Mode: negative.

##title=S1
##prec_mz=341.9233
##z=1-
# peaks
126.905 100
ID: Reads as inorganic or metal-containing ion. Confidence 0.65. Retention time: 2914 s. Energy setting: 37.

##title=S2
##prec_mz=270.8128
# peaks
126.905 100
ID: Reads as inorganic or metal-containing ion. Confidence 0.65. Retention time: 2913 s. Energy setting: 37.

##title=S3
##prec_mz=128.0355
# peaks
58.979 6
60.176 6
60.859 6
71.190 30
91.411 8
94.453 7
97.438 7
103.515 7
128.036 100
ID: The ion is C5H6NO3-. This scan alone may not settle the call. Retention time: 2909 s. Energy setting: 37.

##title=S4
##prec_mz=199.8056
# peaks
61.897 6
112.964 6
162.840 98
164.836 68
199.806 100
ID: Reads as inorganic or metal-containing ion. Confidence 0.65. Retention time: 2908 s. Energy setting: 37.

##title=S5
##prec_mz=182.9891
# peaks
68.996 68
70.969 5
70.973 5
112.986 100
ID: Ion formula probably C3HF6O2-. Confidence 0.81. Retention time: 2905 s. Energy setting: 37.
Annotated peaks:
- 68.996: CF3-
- 112.986: C2F3O2- loss of CHF3

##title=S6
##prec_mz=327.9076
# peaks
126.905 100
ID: Reads as inorganic or metal-containing ion. Confidence 0.65. Retention time: 2909 s. Energy setting: 37.

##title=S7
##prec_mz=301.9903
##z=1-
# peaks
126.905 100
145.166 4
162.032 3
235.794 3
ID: Reads as inorganic or metal-containing ion. Confidence 0.65. Retention time: 2910 s. Energy setting: 37.

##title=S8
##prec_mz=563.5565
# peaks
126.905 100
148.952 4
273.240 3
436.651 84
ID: Reads as inorganic or metal-containing ion. Confidence 0.65. Retention time: 2913 s. Energy setting: 37.

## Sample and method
Source: Mus musculus
MS platform: Thermo Q Exactive Plus Orbitrap
Preparation in this study: Hepatocytes extracted on dry ice with 80:20 methanol:water, dried, reconstituted in acetonitrile:methanol:water; mixed mode HILICpak VT50 2D column, Q Exactive Plus, negative ESI, full MS 65-975 m/z.
Genotype: wild type
Material: primary hepatocytes
Treatment: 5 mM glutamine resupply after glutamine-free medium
Time: 60 min after glutamine
Sample: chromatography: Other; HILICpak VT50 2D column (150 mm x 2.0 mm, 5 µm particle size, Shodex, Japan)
Title: GLS2KO vs WT mouse hepatocytes
